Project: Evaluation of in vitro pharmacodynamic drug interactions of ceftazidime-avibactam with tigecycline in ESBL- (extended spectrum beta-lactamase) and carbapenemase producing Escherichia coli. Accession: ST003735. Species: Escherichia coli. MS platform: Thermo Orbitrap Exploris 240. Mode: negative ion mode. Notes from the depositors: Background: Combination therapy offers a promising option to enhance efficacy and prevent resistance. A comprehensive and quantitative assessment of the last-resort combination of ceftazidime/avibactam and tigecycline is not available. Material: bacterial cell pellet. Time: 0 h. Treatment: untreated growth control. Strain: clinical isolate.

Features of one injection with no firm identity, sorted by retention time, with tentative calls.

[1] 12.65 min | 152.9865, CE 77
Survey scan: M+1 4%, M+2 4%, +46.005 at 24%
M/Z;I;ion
80.9653;100;HO3S-
152.9864;40;precursor
71.0142;13;C3H3O2-
79.9576;11;
Call: [M-H]- of C3H6O5S; best candidate, uncertain: 3-Sulfopropanoic acid, O=C(O)CCS(=O)(=O)O. Class: Organic sulfonic acids and derivatives. (p = 0.58).
Ranked candidates for C3H6O5S [M-H]-: 3-Sulfopropanoic acid, O=C(O)CCS(=O)(=O)O, p=0.58 | 3-hydroxy-2-oxopropane-1-sulfonic acid, O=C(CO)CS(=O)(=O)O, p=0.05 | none of these, p=0.37

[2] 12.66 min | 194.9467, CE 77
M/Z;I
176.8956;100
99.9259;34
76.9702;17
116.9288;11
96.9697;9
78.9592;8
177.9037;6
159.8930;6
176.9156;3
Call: Likely inorganic or metal-containing ion. (p = 0.80) The spectrum may be mixed.

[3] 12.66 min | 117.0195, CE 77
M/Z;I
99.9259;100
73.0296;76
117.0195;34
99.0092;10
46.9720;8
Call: [M-H]- of C4H6O4; best candidate, uncertain: Succinic acid, O=C(O)CCC(=O)O. The spectrum may be mixed.

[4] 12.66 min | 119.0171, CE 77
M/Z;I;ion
119.0172;100;precursor
76.9702;65;CHO2S-
60.9753;14;CHOS-
101.0066;8;C4H5OS-
60.9977;5;
Call: Best ion formula, uncertain: C4H7O2S-. Class: Sulfonyls. (p = 0.51)

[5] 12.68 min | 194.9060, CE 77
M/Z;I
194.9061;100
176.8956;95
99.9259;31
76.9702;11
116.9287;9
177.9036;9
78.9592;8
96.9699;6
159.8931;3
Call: Likely inorganic or metal-containing ion. (p = 0.80)

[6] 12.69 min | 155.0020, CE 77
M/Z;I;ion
96.9603;100;HO4S-
56.0320;47;
60.9414;44;
Call: Ion C3H7O5S-, likely [M-H]- of C3H8O5S; structure open. (p = 0.87)

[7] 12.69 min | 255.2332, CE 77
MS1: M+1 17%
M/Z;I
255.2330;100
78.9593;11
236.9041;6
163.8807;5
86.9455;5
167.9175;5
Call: Composition C16H31O2-; not identified further.

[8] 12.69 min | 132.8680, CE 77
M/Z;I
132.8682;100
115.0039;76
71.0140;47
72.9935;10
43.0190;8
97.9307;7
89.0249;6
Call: No formula scored well. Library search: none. The spectrum may be mixed.

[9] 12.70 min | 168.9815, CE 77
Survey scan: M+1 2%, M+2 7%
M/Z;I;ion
71.0140;100;C3H3O2-
168.9816;75;precursor
150.9707;55;C3H3O5S-
80.9654;46;HO3S-
96.9609;18;HO4S-
110.0391;12;
99.9590;9;
Call: [M-H]- of C3H6O6S, probably 3-sulfolactic acid, O=C(O)C(O)CS(=O)(=O)O. (p = 0.76).
Ranked candidates for C3H6O6S [M-H]-: 3-sulfolactic acid, O=C(O)C(O)CS(=O)(=O)O, p=0.76 | none of these, p=0.24

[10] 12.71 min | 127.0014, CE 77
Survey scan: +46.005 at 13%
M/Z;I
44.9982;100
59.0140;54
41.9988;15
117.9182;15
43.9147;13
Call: Reads as salt cluster ion (C3H4O4Na-). (p = 0.97)

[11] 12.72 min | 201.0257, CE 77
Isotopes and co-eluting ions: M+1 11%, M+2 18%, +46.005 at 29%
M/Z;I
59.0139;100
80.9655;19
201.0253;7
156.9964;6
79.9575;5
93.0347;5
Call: Formula candidates: C5H13O4S2- (78% of fragment height). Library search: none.

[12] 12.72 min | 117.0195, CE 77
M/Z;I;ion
73.0296;100;C3H5O2-
99.9260;74;
117.0199;28;precursor
99.0089;8;C4H3O3-
55.0282;8;
58.9379;7;
60.0740;6;
51.8956;5;
Call: [M-H]- of C4H6O4; best candidate, uncertain: Succinic acid, O=C(O)CCC(=O)O. (p = 0.60) The spectrum may be mixed.
Ranked candidates for C4H6O4 [M-H]-: Succinic acid, O=C(O)CCC(=O)O, p=0.60 | none of these, p=0.40

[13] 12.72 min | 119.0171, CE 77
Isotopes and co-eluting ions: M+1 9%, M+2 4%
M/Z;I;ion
119.0172;100;precursor
76.9702;65;CHO2S-
60.9754;17;CHOS-
59.9677;9;
46.9322;6;
Call: Best ion formula, uncertain: C4H7O2S-. Class: Sulfonyls. (p = 0.51)

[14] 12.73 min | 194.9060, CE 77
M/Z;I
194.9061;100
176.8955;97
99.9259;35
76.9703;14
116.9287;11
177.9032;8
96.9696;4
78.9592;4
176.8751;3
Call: Likely inorganic or metal-containing ion. (p = 0.80)

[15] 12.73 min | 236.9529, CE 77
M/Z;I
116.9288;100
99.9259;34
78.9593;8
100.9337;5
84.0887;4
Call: Likely inorganic or metal-containing ion. This scan alone may not settle the call. (p = 0.78)

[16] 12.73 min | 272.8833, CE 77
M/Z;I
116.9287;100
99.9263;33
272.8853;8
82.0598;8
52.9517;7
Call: Likely inorganic or metal-containing ion. (p = 0.65)

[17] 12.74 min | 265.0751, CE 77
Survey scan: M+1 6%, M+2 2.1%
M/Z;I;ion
59.0140;100;C2H3O2-
121.8548;26;
95.0704;23;
96.9610;22;HO4S-
69.9966;20;
Call: Ion C10H17O6S-, likely [M-H]- of C10H18O6S; structure open. This scan alone may not settle the call. (p = 0.74)

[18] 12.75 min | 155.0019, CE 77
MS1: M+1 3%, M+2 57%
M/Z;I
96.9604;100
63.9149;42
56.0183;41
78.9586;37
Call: Ion C3H7O5S-, likely [M-H]- of C3H8O5S; structure open.

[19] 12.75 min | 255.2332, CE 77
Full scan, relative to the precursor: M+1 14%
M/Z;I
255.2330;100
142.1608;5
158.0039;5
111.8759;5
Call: Best ion formula, uncertain: C16H31O2-.

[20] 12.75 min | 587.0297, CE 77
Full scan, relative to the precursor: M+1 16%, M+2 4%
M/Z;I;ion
78.9590;100;O3P-
424.9741;16;
323.0289;15;
312.9494;14;C5H8NaO10P2-
198.9182;12;
96.9701;11;H2O4P-
360.9743;10;
316.3665;9;
240.9297;9;C2H4NaO8P2-
241.0137;8;
312.6768;7;
Call: Likely Uridine diphosphate glucose, O=c1nc(O)ccn1C1OC(COP(=O)(O)OP(=O)(O)OC2OC(CO)C(O)C(O)C2O)C(O)C1O or a close isomer (C15H24N2O17P2, [M+Na-2H]-). Another ion of the same compound would help confirm this. (p = 0.83)

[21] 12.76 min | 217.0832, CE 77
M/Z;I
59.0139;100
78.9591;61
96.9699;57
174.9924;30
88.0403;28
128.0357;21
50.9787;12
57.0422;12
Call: Composition C8H13N2O5-; not identified further. Much of the strong signal is not assigned to this ion. The spectrum may be mixed.

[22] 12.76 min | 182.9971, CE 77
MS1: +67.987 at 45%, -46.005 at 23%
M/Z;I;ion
164.9862;100;C4H5O5S-
80.9654;88;HO3S-
83.0256;61;
61.8886;52;
66.9429;49;
Call: Best ion formula, uncertain: C4H7O6S-. (p = 0.89)
